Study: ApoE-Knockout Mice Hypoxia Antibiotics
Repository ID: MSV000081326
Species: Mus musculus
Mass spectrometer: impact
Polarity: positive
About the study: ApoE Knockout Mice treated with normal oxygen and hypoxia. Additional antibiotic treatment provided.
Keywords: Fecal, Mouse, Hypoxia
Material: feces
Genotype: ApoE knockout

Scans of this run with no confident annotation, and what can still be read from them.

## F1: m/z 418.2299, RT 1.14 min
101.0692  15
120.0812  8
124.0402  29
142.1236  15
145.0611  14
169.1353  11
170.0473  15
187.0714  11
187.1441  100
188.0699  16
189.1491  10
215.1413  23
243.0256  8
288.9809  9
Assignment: Fragments with one fitting formula: 142.1236 C8H16NO+, 124.0402 C6H6NO2+, 120.0812 C8H10N+.

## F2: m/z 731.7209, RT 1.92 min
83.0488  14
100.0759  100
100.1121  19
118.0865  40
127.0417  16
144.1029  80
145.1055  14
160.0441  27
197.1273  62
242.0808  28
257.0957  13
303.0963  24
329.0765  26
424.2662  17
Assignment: Fragments with one fitting formula: 144.1029 C7H14NO2+, 118.0865 C5H12NO2+, 100.1121 C6H14N+.

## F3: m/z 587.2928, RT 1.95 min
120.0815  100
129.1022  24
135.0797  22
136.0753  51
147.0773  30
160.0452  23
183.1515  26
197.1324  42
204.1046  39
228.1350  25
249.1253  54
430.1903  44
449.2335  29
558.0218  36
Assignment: Fragments with one fitting formula: 120.0815 C8H10N+.

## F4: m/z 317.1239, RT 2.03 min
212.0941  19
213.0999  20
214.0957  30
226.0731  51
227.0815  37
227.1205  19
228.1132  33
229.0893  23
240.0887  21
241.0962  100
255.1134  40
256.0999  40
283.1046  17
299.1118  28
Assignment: Likely formula C15H16N4O4 ([M+H]+, ion C15H17N4O4+). A better scan would help confirm this. Estimated probability 0.89.
Annotated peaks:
- 241.0962: C14H13N2O2+ loss of CH4N2O2
- 240.0887: C14H12N2O2+•
- 228.1132: C13H14N3O+ loss of C2H3NO3
- 227.0815: C13H11N2O2+ loss of C2H6N2O2
- 226.0731: C13H10N2O2+•
- 214.0957: C9H14N2O4+•
- 212.0941: C13H12N2O+•

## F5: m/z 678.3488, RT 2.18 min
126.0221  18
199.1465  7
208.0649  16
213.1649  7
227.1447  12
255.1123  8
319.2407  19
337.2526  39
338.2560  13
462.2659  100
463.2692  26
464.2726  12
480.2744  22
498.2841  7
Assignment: [M+H]+ of C32H55NO12S; a weak lead is CC(CCC(=O)NCCS(=O)(=O)O)C1CCC2C3C(O)CC4CC(OC5OC(CO)C(O)C(O)C5O)CCC4(C)C3CC(O)C12C or something close to it. Likely class: Steroids and steroid derivatives. Estimated probability 0.52.
Ranked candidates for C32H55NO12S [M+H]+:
- 43% CC(CCC(=O)NCCS(=O)(=O)O)C1CCC2C3C(O)CC4CC(OC5OC(CO)C(O)C(O)C5O)CCC4(C)C3CC(O)C12C
- 57% other
Annotated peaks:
- 498.2841: C29H40NO6+
- 480.2744: C29H38NO5+
- 337.2526: C24H33O+
- 319.2407: C24H31+
- 227.1447: C16H19O+
- 213.1649: C16H21+
- 208.0649: C7H14NO4S+
- 126.0221: C2H8NO3S+

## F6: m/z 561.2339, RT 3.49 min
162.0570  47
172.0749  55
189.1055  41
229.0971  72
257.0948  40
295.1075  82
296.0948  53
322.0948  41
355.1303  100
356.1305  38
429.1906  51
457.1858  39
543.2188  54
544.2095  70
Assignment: Best ion formula, uncertain: C30H33N4O7+. Estimated probability 0.53.
Annotated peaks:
- 544.2095: C30H30N3O7+ loss of NH3
- 457.1858: C26H25N4O4+
- 356.1305: C23H18NO3+
- 355.1303: C19H19N2O5+
- 322.0948: C18H14N2O4+•
- 296.0948: C20H12N2O+•
- 295.1075: C17H15N2O3+
- 229.0971: C13H13N2O2+
- 172.0749: C11H10NO+

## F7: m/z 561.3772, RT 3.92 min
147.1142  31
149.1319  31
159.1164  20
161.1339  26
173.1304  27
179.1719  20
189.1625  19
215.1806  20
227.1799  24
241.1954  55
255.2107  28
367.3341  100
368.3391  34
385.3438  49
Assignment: Best ion formula, uncertain: C33H53O7+.

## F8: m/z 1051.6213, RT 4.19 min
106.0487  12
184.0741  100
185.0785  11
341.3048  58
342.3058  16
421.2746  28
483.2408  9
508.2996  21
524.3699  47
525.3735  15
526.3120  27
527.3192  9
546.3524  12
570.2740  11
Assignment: Best ion formula, uncertain: C48H97N2O18P2+. Estimated probability 0.78.
Annotated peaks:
- 341.3048: C21H41O3+
- 184.0741: C5H15NO4P+

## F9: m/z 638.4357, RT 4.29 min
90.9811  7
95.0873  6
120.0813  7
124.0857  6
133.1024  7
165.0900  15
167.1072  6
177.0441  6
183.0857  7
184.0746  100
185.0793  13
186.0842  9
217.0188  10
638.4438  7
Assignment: Fragments with one fitting formula: 133.1024 C10H13+, 120.0813 C8H10N+.

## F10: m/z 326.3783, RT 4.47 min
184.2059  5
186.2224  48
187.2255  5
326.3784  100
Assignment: [M]+ of C22H48N; probably Didecyl-dimethylammonium, CCCCCCCCCC[N+](C)(C)CCCCCCCCCC or a near isomer. Likely class: Organonitrogen compounds. A better scan would help confirm this. Estimated probability 0.76.
Ranked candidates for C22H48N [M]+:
- 27% Didecyl-dimethylammonium, CCCCCCCCCC[N+](C)(C)CCCCCCCCCC
- 73% other
Annotated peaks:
- 326.3784: C22H48N+ (precursor)
- 186.2224: C12H28N+
- 184.2059: C12H26N+

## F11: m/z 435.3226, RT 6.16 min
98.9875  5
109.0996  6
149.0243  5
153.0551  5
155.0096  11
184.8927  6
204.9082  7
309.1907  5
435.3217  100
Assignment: Best ion formula, uncertain: C23H48O5P+.
